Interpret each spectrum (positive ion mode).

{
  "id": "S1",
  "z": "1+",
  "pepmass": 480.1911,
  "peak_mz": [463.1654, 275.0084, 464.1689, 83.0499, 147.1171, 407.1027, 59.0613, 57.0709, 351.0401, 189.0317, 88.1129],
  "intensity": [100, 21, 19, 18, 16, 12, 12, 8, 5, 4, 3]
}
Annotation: Best ion formula, uncertain: C20H36NO8P2+. (p = 0.58). Eluted at 2.3 min.
Candidates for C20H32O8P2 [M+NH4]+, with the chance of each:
COP1(=O)OCC2(CO1)COP(=O)(Oc1ccc(C(C)(C)C)cc1C(C)(C)C)OC2 (in silico) 0.11
none of these 0.89
Fragment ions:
463.1654 C20H33O8P2+
407.1027 C16H25O8P2+
351.0401 C12H17O8P2+
275.0084 C6H13O8P2+
189.0317 C7H10O4P+
147.1171 C11H15+
83.0499 C5H7O+
57.0709 C4H9+

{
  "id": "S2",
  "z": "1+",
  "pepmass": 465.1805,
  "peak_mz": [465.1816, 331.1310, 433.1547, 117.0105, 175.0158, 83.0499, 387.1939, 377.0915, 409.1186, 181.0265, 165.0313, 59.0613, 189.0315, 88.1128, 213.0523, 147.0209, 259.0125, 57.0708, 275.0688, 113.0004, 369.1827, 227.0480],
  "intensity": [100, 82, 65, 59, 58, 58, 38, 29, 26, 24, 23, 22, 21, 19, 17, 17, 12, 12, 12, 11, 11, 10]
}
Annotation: Mass differences fit CH4O to 433.1547, C4H8 to 409.1186. By mass alone: 88.1128 C5H14N+, 59.0613 C2H7N2+, 57.0708 C4H9+. Eluted at 2.3 min.

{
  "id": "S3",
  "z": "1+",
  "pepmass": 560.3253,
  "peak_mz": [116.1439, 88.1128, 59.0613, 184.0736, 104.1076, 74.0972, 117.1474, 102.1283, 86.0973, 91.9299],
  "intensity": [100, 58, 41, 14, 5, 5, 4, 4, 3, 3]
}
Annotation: Best ion formula, uncertain: C28H50NO8S+. This spectrum alone may not be enough to confirm it. (p = 0.65). Eluted at 2.3 min.
Fragment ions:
184.0736 C9H12O4+•

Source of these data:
Species: Homo sapiens
Instrument: Q-Exactive
Preparation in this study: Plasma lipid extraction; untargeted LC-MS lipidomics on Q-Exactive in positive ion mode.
Material: plasma
Clinical group: early-stage lung cancer
Method: positive mode LC-MS, Q-Exactive
Data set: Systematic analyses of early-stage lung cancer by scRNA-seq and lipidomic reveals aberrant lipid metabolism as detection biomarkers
